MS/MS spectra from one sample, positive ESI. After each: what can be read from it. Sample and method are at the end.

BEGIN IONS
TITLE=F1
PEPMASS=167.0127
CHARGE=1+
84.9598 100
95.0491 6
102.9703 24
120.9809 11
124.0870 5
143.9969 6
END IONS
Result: Likely calcium adduct ion: CaC5H7N2O2+. Observed at 3.9 min.

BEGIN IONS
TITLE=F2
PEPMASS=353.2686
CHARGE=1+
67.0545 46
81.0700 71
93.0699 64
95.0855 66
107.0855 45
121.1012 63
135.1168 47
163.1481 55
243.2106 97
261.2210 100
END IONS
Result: A weak lead: MG 18:3, C21H36O4, [M+H]+. Observed at 3.9 min.
Peaks:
261.2210 = C18H29O+
243.2106 = C18H27+
163.1481 = C12H19+
135.1168 = C10H15+
121.1012 = C9H13+
107.0855 = C8H11+
95.0855 = C7H11+
93.0699 = C7H9+
81.0700 = C6H9+
67.0545 = C5H7+

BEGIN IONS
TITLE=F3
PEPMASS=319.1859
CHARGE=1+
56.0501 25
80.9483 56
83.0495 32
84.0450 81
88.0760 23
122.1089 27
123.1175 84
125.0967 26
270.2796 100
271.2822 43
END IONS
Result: Low-mass fragments fit 125.0967 C8H13O+, 123.1175 C9H15+, 88.0760 C4H10NO+, 84.0450 C4H6NO+, 83.0495 C5H7O+, 56.0501 C3H6N+. Possible markers: 84.0450 (glutamate or glutamine fragment). No formula scored well. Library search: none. Observed at 3.9 min.

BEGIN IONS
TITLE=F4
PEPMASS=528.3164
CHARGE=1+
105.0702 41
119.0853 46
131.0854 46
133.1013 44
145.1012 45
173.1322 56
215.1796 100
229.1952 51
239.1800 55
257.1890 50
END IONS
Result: Best ion formula, uncertain: C27H46NO9+. Observed at 3.9 min.
Peaks:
257.1890 = C18H25O+
239.1800 = C18H23+
229.1952 = C17H25+
215.1796 = C16H23+
173.1322 = C13H17+
145.1012 = C11H13+
133.1013 = C10H13+
131.0854 = C10H11+
119.0853 = C9H11+
105.0702 = C8H9+

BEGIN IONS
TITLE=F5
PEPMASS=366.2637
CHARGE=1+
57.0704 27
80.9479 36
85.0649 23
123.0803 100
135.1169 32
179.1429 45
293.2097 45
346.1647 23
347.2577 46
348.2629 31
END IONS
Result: Best ion formula, uncertain: C21H36NO4+. Observed at 3.9 min.
Peaks:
293.2097 = C18H29O3+
179.1429 = C12H19O+
135.1169 = C10H15+
123.0803 = C8H11O+
85.0649 = C5H9O+
57.0704 = C4H9+

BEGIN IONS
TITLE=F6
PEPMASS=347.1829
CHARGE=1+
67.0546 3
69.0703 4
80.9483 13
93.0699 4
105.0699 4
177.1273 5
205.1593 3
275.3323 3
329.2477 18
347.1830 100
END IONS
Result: Low-mass fragments fit 105.0699 C8H9+, 93.0699 C7H9+, 69.0703 C5H9+, 67.0546 C5H7+. No formula scored well. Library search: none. Observed at 4.0 min.

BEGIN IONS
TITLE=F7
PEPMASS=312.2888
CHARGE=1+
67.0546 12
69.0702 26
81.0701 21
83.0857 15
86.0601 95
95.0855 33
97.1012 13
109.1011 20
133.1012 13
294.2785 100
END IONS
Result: A weak lead: SPB 19:2;O2, C19H37NO2, [M+H]+. Observed at 4.0 min.
Peaks:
294.2785 = C19H36NO+
133.1012 = C10H13+
109.1011 = C8H13+
97.1012 = C7H13+
95.0855 = C7H11+
86.0601 = C4H8NO+
83.0857 = C6H11+
81.0701 = C6H9+
69.0702 = C5H9+
67.0546 = C5H7+

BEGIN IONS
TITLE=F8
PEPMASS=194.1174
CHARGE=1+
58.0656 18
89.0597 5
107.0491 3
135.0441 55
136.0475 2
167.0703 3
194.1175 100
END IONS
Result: Ion C11H16NO2+, likely [M]+ of C11H16NO2; structure open. Observed at 4.0 min.
Peaks:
194.1175 = C11H16NO2+ precursor
135.0441 = C8H7O2+
107.0491 = C7H7O+
58.0656 = C3H8N+
Ranked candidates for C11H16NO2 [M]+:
(4-carboxyphenyl)methyl-trimethylazanium, C[N+](C)(C)Cc1ccc(C(=O)O)cc1, p=0.57
(3-carboxyphenyl)methyl-trimethylazanium, C[N+](C)(C)Cc1cccc(C(=O)O)c1, p=0.06
something else, p=0.37

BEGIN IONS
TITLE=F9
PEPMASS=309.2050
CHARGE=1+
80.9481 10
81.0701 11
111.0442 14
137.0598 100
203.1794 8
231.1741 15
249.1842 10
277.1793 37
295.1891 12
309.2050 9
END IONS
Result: Ion C18H29O4+, likely [M+H]+ of C18H28O4; structure open. Observed at 4.0 min.
Peaks:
309.2050 = C18H29O4+ precursor
295.1891 = C17H27O4+
277.1793 = C17H25O3+
249.1842 = C16H25O2+
231.1741 = C16H23O+
203.1794 = C15H23+
137.0598 = C8H9O2+
111.0442 = C6H7O2+
81.0701 = C6H9+

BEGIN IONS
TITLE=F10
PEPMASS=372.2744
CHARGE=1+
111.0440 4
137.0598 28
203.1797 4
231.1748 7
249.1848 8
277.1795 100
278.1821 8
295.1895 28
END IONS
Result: Best ion formula, uncertain: C20H38NO5+. Observed at 4.0 min.
Peaks:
295.1895 = C17H27O4+
277.1795 = C17H25O3+
203.1797 = C15H23+
137.0598 = C8H9O2+
111.0440 = C6H7O2+

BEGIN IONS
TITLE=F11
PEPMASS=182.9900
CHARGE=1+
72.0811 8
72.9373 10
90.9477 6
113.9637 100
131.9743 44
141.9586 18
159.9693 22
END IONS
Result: Likely inorganic or metal-containing ion. Observed at 4.1 min.

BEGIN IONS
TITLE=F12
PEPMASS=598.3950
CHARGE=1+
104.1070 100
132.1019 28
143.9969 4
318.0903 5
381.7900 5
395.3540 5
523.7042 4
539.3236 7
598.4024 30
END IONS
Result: Tentative formulas, best first: C32H56NO9+, score 0.60. Assuming C32H56NO9+: assigned ions: 539.3236 C29H47O9+, 395.3540 C25H47O3+. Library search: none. Observed at 4.1 min.

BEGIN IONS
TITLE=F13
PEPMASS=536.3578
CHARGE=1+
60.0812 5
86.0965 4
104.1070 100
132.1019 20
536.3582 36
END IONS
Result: Tentative formulas, best first: C30H50NO7+, score 0.82. Top candidate: [M+H]+ of C30H49NO7. Assuming C30H50NO7+: peaks explained: 132.1019 C6H14NO2+, 104.1070 C5H14NO+, 86.0965 C5H12N+, 60.0812 C3H10N+. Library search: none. Observed at 4.1 min.

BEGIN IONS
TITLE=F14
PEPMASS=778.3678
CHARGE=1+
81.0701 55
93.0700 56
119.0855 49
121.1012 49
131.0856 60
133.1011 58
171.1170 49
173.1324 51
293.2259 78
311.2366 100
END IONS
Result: Low-mass fragments fit 173.1324 C13H17+, 171.1170 C13H15+, 133.1011 C10H13+, 131.0856 C10H11+, 121.1012 C9H13+, 119.0855 C9H11+, 93.0700 C7H9+, 81.0701 C6H9+. No formula scored well. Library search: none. Observed at 4.1 min.

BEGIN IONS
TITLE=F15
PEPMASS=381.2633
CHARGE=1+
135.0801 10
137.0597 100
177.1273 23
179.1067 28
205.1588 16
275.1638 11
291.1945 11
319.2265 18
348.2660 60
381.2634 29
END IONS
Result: Ion formula C22H37O5+; adduct and structure open. This scan alone may not settle the call. Observed at 4.1 min.
Peaks:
381.2634 = C22H37O5+ precursor
319.2265 = C20H31O3+
291.1945 = C18H27O3+
205.1588 = C14H21O+
179.1067 = C11H15O2+
177.1273 = C12H17O+
137.0597 = C8H9O2+
135.0801 = C9H11O+

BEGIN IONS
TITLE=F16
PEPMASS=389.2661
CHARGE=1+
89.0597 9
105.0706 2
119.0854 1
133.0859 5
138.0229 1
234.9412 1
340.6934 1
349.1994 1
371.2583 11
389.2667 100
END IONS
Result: Ion C24H37O4+, likely [M+H]+ of C24H36O4; structure open. This scan alone may not settle the call. Observed at 4.1 min.
Peaks:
389.2667 = C24H37O4+ precursor
371.2583 = C24H35O3+
119.0854 = C9H11+
105.0706 = C8H9+
Ranked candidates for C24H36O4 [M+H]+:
3,12-Diketocholanic acid, CC(CCC(=O)O)C1CCC2C3CCC4CC(=O)CCC4(C)C3CC(=O)C12C, p=0.24
CC(CCC(=O)O)C1CCC2C3CCC4CCCC(=O)C4(C)C3CC(=O)C12C, p=0.04
3beta-Hydroxy-19-oxochol-5-en-24-oic Acid, CC(CCC(=O)O)C1CCC2C3CC=C4CC(O)CCC4(C=O)C3CCC12C, p=0.03
something else, p=0.69

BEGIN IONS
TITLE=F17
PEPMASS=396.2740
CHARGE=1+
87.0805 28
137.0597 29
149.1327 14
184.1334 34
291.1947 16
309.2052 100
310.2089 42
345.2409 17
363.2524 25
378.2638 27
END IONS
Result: Ion C22H38NO5+, likely [M+H]+ of C22H37NO5; structure open. Observed at 4.2 min.
Peaks:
378.2638 = C22H36NO4+
309.2052 = C18H29O4+
291.1947 = C18H27O3+
184.1334 = C10H18NO2+
149.1327 = C11H17+
137.0597 = C8H9O2+
87.0805 = C5H11O+

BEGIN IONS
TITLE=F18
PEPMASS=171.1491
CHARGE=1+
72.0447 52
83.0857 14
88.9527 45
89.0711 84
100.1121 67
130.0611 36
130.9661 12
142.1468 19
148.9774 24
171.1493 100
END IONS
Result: Ion C9H19N2O+, likely [M+H]+ of C9H18N2O; structure open. Observed at 4.2 min.
Peaks:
171.1493 = C9H19N2O+ precursor
100.1121 = C6H14N+
89.0711 = C3H9N2O+
83.0857 = C6H11+
72.0447 = C3H6NO+
Ranked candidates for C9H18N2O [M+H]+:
3-Cyclohexyl-1,1-dimethylurea, CN(C)C(=O)NC1CCCCC1, p=0.32
1-Cyclohexyl-3-ethylurea, CCNC(=O)NC1CCCCC1, p=0.04
something else, p=0.64

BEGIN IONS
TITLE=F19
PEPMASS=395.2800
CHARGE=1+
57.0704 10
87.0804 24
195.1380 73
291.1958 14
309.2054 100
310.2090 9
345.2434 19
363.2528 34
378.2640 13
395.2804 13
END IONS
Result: Best ion formula, uncertain: C23H39O5+. This scan alone may not settle the call. Observed at 4.2 min.
Peaks:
395.2804 = C23H39O5+ precursor
363.2528 = C22H35O4+
345.2434 = C22H33O3+
309.2054 = C18H29O4+
291.1958 = C18H27O3+
195.1380 = C12H19O2+
87.0804 = C5H11O+
57.0704 = C4H9+

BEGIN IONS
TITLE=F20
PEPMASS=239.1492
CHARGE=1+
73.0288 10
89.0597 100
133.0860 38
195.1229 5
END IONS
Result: Likely pentaethylene glycol, OCCOCCOCCOCCOCCO (C10H22O6, [M+H]+). Class: Organooxygen compounds. Observed at 4.2 min.
Peaks:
195.1229 = C8H19O5+
133.0860 = C6H13O3+ (*CCOCCOCCO)
89.0597 = C4H9O2+ (*CCOCCO)
73.0288 = C3H5O2+
Ranked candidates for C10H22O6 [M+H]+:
pentaethylene glycol, OCCOCCOCCOCCOCCO, p=0.86
something else, p=0.14

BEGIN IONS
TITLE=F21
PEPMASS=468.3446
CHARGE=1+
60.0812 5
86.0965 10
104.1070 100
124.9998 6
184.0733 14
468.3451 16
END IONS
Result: Probably LPC O-15:0, C23H50NO6P, as [M+H]+. Observed at 4.2 min.
Peaks:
468.3451 = C23H51NO6P+ precursor
184.0733 = C5H15NO4P+
124.9998 = C2H6O4P+
104.1070 = C5H14NO+
86.0965 = C5H12N+
60.0812 = C3H10N+

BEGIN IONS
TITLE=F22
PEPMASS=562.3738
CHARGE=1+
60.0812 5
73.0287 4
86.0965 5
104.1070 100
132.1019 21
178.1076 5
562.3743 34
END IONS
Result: [M+H]+ of C32H51NO7; a weak lead is LDGCC 22:6, CCC=CCC=CCC=CCC=CCC=CCC=CCCC(=O)OCC(O)COC(OCC[N+](C)(C)C)C(=O)[O-] or something close to it. Observed at 4.2 min.
Peaks:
562.3743 = C32H52NO7+ precursor
178.1076 = C7H16NO4+
132.1019 = C6H14NO2+
104.1070 = C5H14NO+
86.0965 = C5H12N+
73.0287 = C3H5O2+
60.0812 = C3H10N+
Ranked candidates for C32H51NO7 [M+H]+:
LDGCC 22:6, CCC=CCC=CCC=CCC=CCC=CCC=CCCC(=O)OCC(O)COC(OCC[N+](C)(C)C)C(=O)[O-], p=0.66
CCC=CCC=CCC=CCC=CCC=CCC=CCCC(=O)OC(CO)COC(OCC[N+](C)(C)C)C(=O)[O-] (in silico), p=0.03
something else, p=0.31

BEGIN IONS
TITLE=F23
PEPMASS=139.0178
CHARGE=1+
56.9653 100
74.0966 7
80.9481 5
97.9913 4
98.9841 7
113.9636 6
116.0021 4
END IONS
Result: Likely inorganic or metal-containing ion. Observed at 4.2 min.

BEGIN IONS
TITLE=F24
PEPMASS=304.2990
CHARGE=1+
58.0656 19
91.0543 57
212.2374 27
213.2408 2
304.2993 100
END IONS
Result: [M]+ of C21H38N; probably Benzododecinium, CCCCCCCCCCCC[N+](C)(C)Cc1ccccc1 or a near isomer. Class: Benzene and substituted derivatives. Observed at 4.3 min.
Peaks:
304.2993 = C21H38N+ precursor
212.2374 = C14H30N+
91.0543 = C7H7+
58.0656 = C3H8N+
Ranked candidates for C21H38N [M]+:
Benzododecinium, CCCCCCCCCCCC[N+](C)(C)Cc1ccccc1, p=0.70
something else, p=0.30

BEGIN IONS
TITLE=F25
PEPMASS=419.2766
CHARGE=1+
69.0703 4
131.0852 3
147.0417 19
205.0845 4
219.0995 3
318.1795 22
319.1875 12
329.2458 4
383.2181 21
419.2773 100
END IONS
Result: Best ion formula, uncertain: C23H40NaO5+. Observed at 4.3 min.
Peaks:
419.2773 = C23H40NaO5+ precursor
319.1875 = C17H28NaO4+
318.1795 = C17H27NaO4+•
219.0995 = C11H16NaO3+
205.0845 = C10H14NaO3+
147.0417 = C7H8NaO2+
131.0852 = C10H11+
69.0703 = C5H9+
Ranked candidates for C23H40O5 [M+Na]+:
Pimilprost, CCCCC(C)CC(O)C=CC1C(O)CC2CC(CCOCC(=O)OC)CC21, p=0.36
something else, p=0.64

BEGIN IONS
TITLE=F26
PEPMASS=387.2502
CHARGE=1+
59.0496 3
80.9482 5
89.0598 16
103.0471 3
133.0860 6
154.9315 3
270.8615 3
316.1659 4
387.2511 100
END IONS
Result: Best ion formula, uncertain: C22H36NaO4+. Observed at 4.3 min.
Peaks:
387.2511 = C22H36NaO4+ precursor
316.1659 = C17H25NaO4+•
59.0496 = C3H7O+

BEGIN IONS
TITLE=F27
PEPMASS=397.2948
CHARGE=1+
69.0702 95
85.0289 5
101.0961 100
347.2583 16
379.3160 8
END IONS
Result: Ion C23H41O5+, likely [M+H]+ of C23H40O5; structure open. Observed at 4.3 min.
Peaks:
347.2583 = C22H35O3+
101.0961 = C6H13O+
85.0289 = C4H5O2+
69.0702 = C5H9+

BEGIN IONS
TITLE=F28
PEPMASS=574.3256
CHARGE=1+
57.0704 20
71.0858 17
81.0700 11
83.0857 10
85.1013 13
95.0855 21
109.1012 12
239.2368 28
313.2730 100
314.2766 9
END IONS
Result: A weak lead: SQMG 16:0, C25H48O11S, [M+NH4]+. Observed at 4.3 min.
Peaks:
313.2730 = C19H37O3+
239.2368 = C16H31O+
109.1012 = C8H13+
95.0855 = C7H11+
85.1013 = C6H13+
83.0857 = C6H11+
81.0700 = C6H9+
71.0858 = C5H11+
57.0704 = C4H9+

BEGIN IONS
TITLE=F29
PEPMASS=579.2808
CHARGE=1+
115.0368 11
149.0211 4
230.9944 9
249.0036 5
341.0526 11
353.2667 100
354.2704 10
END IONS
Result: Probably SQMG 16:0, C25H48O11S, as [M+Na]+. Observed at 4.3 min.
Peaks:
353.2667 = C19H38NaO4+
230.9944 = C6H8NaO6S+
115.0368 = C3H8NaO3+

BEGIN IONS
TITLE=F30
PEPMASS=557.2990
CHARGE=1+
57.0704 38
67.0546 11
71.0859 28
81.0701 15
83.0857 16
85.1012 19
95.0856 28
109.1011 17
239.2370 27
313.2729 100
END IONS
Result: Probably SQMG 16:0, C25H48O11S, as [M+H]+. Observed at 4.3 min.
Peaks:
313.2729 = C19H37O3+
239.2370 = C16H31O+
109.1011 = C8H13+
95.0856 = C7H11+
85.1012 = C6H13+
83.0857 = C6H11+
81.0701 = C6H9+
71.0859 = C5H11+
67.0546 = C5H7+
57.0704 = C4H9+

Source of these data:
Source given for the study: environmental samples
MS platform: Q Exactive
Preparation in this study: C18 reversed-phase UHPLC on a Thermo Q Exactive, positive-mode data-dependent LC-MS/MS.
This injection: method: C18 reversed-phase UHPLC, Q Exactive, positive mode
Dataset: EMP 500 Metabolomics
MassIVE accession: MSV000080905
